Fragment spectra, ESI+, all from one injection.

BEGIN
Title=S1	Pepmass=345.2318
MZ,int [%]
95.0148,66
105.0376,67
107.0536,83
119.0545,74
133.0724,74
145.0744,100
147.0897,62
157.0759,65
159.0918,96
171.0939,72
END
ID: Low-mass fragments fit 157.0759 C10H9N2+. No confident formula. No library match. Retention time: 263 s.

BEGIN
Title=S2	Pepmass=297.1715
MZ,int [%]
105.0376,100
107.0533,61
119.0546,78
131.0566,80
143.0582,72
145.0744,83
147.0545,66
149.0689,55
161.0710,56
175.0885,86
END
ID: No confident formula. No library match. Retention time: 260 s.

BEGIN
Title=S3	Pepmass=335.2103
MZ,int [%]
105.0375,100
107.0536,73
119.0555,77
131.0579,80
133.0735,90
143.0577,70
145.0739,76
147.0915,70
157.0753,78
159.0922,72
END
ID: No confident formula. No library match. Retention time: 255 s.

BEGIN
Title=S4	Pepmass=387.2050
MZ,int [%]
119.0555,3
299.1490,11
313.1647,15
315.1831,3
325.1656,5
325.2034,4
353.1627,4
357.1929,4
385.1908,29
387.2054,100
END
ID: Precursor loses CH2O to 357.1929. No confident formula. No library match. Retention time: 256 s.

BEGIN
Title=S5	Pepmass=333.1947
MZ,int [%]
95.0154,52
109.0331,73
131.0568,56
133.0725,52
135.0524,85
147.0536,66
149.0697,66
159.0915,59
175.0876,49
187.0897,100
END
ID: No confident formula. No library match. Retention time: 260 s.

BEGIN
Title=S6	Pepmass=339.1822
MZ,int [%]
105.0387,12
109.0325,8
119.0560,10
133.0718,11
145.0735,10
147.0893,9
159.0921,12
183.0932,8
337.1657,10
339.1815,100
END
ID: Tentative composition C19H23N4O2+. A better scan would help confirm this. Retention time: 272 s.

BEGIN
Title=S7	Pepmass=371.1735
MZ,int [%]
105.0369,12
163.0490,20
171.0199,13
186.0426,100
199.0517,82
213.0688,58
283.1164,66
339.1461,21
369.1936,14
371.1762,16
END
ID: Precursor loses CH4O to 339.1461. No confident formula. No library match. Retention time: 266 s.

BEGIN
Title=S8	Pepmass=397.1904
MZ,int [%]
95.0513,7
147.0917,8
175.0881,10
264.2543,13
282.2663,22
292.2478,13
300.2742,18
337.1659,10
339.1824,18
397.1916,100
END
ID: No confident formula. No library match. Retention time: 268 s.

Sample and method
Source: Sarcophyton glaucum
Instrument: maXis
Preparation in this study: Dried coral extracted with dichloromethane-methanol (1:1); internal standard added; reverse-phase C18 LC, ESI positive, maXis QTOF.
Sample: latitude and longitude as deposited: 7.83 N, 134.52 E; genotype: clade D; material: soft coral tissue, dried; extract: dichloromethane-methanol (1:1); method: C18 reverse phase, ESI positive, maXis
Data set: Sarcophyton coral samples from Palau
Keywords: coral
Accession: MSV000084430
